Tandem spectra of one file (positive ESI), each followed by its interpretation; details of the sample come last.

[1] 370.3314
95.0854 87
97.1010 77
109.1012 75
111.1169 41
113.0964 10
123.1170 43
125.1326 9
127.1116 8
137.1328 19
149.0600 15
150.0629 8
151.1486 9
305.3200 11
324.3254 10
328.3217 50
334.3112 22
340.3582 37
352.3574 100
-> Low-mass fragments fit 151.1486 C11H19+, 137.1328 C10H17+, 125.1326 C9H17+, 123.1170 C9H15+, 113.0964 C7H13O+, 111.1169 C8H15+, 109.1012 C8H13+, 97.1010 C7H13+, 95.0854 C7H11+. Formula: undetermined. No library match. tR 32.8 min.

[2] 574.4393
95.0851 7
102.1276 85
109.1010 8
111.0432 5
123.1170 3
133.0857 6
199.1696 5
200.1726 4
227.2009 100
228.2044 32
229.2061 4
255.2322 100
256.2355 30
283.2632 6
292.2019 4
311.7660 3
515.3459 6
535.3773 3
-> Low-mass fragments fit 109.1010 C8H13+, 102.1276 C6H16N+, 95.0851 C7H11+. Formula: undetermined. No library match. tR 36.2 min.

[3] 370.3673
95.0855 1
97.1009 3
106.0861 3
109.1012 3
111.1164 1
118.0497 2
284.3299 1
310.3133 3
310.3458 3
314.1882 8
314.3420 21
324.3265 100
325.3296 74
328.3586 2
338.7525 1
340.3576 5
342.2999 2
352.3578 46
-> Formula: undetermined. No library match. tR 36.1 min.

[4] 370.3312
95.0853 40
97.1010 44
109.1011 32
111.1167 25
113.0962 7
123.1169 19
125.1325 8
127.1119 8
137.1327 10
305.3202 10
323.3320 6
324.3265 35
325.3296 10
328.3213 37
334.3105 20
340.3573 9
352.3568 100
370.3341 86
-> Low-mass fragments fit 137.1327 C10H17+, 127.1119 C8H15O+, 125.1325 C9H17+, 123.1169 C9H15+, 113.0962 C7H13O+, 111.1167 C8H15+, 109.1011 C8H13+, 97.1010 C7H13+, 95.0853 C7H11+. Formula: undetermined. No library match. tR 33.8 min.

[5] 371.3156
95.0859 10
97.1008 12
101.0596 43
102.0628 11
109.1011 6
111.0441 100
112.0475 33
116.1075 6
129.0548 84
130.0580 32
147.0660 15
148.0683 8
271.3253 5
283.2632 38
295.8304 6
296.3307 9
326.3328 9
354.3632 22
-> Low-mass fragments fit 129.0548 C6H9O3+, 116.1075 C6H14NO+, 109.1011 C8H13+, 97.1008 C7H13+, 95.0859 C7H11+. Formula: undetermined. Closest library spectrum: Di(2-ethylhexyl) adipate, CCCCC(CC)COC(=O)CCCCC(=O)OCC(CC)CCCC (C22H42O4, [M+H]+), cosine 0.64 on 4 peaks; too weak to name it. tR 34.1 min.

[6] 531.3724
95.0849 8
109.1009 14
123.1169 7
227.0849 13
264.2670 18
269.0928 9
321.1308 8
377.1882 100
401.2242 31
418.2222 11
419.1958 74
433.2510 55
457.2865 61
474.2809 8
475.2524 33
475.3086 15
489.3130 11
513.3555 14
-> Low-mass fragments fit 123.1169 C9H15+, 109.1009 C8H13+, 95.0849 C7H11+. Formula: undetermined. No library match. tR 34.4 min.

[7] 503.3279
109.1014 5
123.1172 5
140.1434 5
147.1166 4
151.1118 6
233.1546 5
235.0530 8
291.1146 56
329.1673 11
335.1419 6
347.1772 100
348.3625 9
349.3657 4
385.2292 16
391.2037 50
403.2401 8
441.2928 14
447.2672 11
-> Low-mass fragments fit 140.1434 C9H18N+. Formula: undetermined. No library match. tR 33.9 min.

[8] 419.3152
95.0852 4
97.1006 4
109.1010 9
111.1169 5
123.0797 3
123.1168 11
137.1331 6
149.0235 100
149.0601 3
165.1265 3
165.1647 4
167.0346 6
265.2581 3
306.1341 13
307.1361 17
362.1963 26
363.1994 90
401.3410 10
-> Low-mass fragments fit 137.1331 C10H17+, 123.1168 C9H15+, 111.1169 C8H15+, 109.1010 C8H13+. Formula: undetermined. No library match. tR 35.0 min.

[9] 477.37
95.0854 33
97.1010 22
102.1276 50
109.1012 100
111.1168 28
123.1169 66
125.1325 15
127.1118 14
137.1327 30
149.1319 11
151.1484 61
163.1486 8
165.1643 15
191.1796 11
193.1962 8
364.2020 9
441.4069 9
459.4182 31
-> Low-mass fragments fit 165.1643 C12H21+, 163.1486 C12H19+, 151.1484 C11H19+, 149.1319 C11H17+, 137.1327 C10H17+, 125.1325 C9H17+, 123.1169 C9H15+, 111.1168 C8H15+, 109.1012 C8H13+, 102.1276 C6H16N+, 97.1010 C7H13+, 95.0854 C7H11+. Formula: undetermined. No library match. tR 35.5 min.

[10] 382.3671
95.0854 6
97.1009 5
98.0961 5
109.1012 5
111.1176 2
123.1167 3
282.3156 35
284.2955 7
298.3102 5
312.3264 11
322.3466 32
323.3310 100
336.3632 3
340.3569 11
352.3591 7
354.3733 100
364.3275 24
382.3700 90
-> Low-mass fragments fit 109.1012 C8H13+, 98.0961 C6H12N+, 97.1009 C7H13+, 95.0854 C7H11+. Formula: undetermined. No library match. tR 34.9 min.

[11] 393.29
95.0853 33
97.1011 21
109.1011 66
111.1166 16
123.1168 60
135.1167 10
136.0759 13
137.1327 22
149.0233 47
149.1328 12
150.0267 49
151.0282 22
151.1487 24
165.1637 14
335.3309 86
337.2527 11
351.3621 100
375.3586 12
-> Low-mass fragments fit 165.1637 C12H21+, 151.1487 C11H19+, 149.1328 C11H17+, 137.1327 C10H17+, 136.0759 C8H10NO+, 135.1167 C10H15+, 123.1168 C9H15+, 111.1166 C8H15+, 109.1011 C8H13+, 97.1011 C7H13+, 95.0853 C7H11+. Formula: undetermined. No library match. tR 33.1 min.

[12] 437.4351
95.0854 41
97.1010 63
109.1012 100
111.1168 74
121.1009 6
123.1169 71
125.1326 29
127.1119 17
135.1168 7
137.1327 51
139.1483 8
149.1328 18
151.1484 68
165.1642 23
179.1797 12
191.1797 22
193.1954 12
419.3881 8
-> Low-mass fragments fit 165.1642 C12H21+, 151.1484 C11H19+, 149.1328 C11H17+, 139.1483 C10H19+, 137.1327 C10H17+, 135.1168 C10H15+, 127.1119 C8H15O+, 125.1326 C9H17+, 123.1169 C9H15+, 121.1009 C9H13+, 111.1168 C8H15+, 109.1012 C8H13+, 97.1010 C7H13+, 95.0854 C7H11+. Formula: undetermined. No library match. tR 36.3 min.

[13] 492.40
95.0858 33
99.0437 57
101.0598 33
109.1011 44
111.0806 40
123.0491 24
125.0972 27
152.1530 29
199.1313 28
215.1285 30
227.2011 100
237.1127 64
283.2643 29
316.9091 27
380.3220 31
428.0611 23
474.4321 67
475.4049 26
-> Low-mass fragments fit 111.0806 C7H11O+, 109.1011 C8H13+, 101.0598 C5H9O2+, 95.0858 C7H11+. Formula: undetermined. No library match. tR 33.3 min.

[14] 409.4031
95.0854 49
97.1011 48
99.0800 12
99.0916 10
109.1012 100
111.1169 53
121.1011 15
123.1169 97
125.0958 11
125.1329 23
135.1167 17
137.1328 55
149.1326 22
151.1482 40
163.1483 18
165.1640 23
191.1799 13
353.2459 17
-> Low-mass fragments fit 165.1640 C12H21+, 163.1483 C12H19+, 151.1482 C11H19+, 149.1326 C11H17+, 137.1328 C10H17+, 135.1167 C10H15+, 125.1329 C9H17+, 123.1169 C9H15+, 121.1011 C9H13+, 111.1169 C8H15+, 109.1012 C8H13+, 99.0916 C5H11N2+, 97.1011 C7H13+, 95.0854 C7H11+. Formula: undetermined. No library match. tR 34.5 min.

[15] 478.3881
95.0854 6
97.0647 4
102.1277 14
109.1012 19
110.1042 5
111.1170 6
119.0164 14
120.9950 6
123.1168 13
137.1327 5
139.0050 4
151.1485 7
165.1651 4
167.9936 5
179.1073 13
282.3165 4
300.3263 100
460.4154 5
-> Low-mass fragments fit 151.1485 C11H19+, 137.1327 C10H17+, 123.1168 C9H15+, 111.1170 C8H15+, 109.1012 C8H13+, 102.1277 C6H16N+, 95.0854 C7H11+. Formula: undetermined. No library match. tR 34.0 min.

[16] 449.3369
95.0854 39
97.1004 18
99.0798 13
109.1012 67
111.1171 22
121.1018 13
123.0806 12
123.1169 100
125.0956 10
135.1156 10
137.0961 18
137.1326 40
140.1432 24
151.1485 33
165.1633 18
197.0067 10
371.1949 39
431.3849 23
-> Low-mass fragments fit 165.1633 C12H21+, 151.1485 C11H19+, 140.1432 C9H18N+, 137.1326 C10H17+, 123.1169 C9H15+, 123.0806 C8H11O+, 121.1018 C9H13+, 111.1171 C8H15+, 109.1012 C8H13+, 97.1004 C7H13+, 95.0854 C7H11+. Formula: undetermined. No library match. tR 34.4 min.

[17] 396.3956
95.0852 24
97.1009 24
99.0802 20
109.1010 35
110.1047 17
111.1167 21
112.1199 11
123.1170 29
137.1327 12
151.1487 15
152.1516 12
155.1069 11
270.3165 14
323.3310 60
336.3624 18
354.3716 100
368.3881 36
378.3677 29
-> Low-mass fragments fit 155.1069 C9H15O2+, 151.1487 C11H19+, 137.1327 C10H17+, 123.1170 C9H15+, 111.1167 C8H15+, 109.1010 C8H13+, 97.1009 C7H13+, 95.0852 C7H11+. Formula: undetermined. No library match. tR 35.4 min.

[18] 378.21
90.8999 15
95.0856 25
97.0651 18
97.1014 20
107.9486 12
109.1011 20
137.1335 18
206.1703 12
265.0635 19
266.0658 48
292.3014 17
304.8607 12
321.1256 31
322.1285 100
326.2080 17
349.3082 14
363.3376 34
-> Low-mass fragments fit 109.1011 C8H13+, 97.1014 C7H13+, 97.0651 C6H9O+, 95.0856 C7H11+. Formula: undetermined. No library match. tR 36.3 min.

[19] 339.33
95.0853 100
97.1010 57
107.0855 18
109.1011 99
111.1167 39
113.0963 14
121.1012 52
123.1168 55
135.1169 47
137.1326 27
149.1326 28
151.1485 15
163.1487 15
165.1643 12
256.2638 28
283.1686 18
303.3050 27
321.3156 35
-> Low-mass fragments fit 137.1326 C10H17+, 135.1169 C10H15+, 123.1168 C9H15+, 121.1012 C9H13+, 113.0963 C7H13O+, 111.1167 C8H15+, 109.1011 C8H13+, 107.0855 C8H11+, 97.1010 C7H13+, 95.0853 C7H11+. Formula: undetermined. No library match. tR 32.9 min.

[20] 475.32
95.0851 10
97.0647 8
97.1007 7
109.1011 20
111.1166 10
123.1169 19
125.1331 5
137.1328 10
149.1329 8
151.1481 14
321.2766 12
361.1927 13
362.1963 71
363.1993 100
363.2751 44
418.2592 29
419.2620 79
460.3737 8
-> Low-mass fragments fit 151.1481 C11H19+, 149.1329 C11H17+, 137.1328 C10H17+, 125.1331 C9H17+, 123.1169 C9H15+, 111.1166 C8H15+, 109.1011 C8H13+, 97.1007 C7H13+, 95.0851 C7H11+. Formula: undetermined. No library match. tR 34.7 min.

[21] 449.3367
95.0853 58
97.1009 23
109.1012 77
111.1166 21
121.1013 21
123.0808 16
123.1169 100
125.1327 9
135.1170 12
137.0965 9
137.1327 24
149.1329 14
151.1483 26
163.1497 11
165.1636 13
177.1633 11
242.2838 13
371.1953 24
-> Low-mass fragments fit 165.1636 C12H21+, 151.1483 C11H19+, 149.1329 C11H17+, 137.1327 C10H17+, 137.0965 C9H13O+, 135.1170 C10H15+, 125.1327 C9H17+, 123.1169 C9H15+, 123.0808 C8H11O+, 121.1013 C9H13+, 111.1166 C8H15+, 109.1012 C8H13+, 97.1009 C7H13+, 95.0853 C7H11+. Formula: undetermined. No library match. tR 35.6 min.

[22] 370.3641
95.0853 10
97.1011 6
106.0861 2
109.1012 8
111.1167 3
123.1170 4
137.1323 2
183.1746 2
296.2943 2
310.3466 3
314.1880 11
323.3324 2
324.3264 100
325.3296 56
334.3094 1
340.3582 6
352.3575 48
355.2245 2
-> Low-mass fragments fit 109.1012 C8H13+, 97.1011 C7H13+, 95.0853 C7H11+. Formula: undetermined. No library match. tR 34.9 min.

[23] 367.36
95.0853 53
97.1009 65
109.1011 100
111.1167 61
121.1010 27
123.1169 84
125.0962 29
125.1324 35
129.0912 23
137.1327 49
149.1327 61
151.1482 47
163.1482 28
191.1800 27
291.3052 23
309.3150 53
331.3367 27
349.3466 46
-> Low-mass fragments fit 163.1482 C12H19+, 151.1482 C11H19+, 149.1327 C11H17+, 137.1327 C10H17+, 129.0912 C7H13O2+, 125.1324 C9H17+, 125.0962 C8H13O+, 123.1169 C9H15+, 121.1010 C9H13+, 111.1167 C8H15+, 109.1011 C8H13+, 97.1009 C7H13+, 95.0853 C7H11+. Formula: undetermined. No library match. tR 35.0 min.

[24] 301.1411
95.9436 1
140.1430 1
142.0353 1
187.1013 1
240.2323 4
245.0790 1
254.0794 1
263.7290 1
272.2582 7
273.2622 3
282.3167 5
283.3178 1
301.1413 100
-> Low-mass fragments fit 140.1430 C9H18N+. Formula: undetermined. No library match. tR 36.0 min.

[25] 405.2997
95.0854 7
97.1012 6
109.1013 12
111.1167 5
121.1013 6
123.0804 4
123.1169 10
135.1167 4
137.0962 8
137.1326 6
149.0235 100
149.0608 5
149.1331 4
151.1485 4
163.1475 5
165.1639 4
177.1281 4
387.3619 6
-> Low-mass fragments fit 137.1326 C10H17+, 137.0962 C9H13O+, 123.1169 C9H15+, 121.1013 C9H13+, 111.1167 C8H15+, 109.1013 C8H13+, 97.1012 C7H13+, 95.0854 C7H11+. Formula: undetermined. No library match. tR 33.3 min.

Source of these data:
Species: Homo sapiens
Mass spectrometer: LTQ Orbitrap Velos
Preparation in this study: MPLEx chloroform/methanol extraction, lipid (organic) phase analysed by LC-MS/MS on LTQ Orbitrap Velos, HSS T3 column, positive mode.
This injection: material: primary human microvascular endothelial cells; treatment: mock infection; extract: MPLEx chloroform phase (lipids); time: 36 h; method: lipidomics, positive mode, HSS T3 column, LTQ Orbitrap Velos
Study: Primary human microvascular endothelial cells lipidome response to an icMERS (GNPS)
Keywords: omics, lipidomics, MERS-CoV
MassIVE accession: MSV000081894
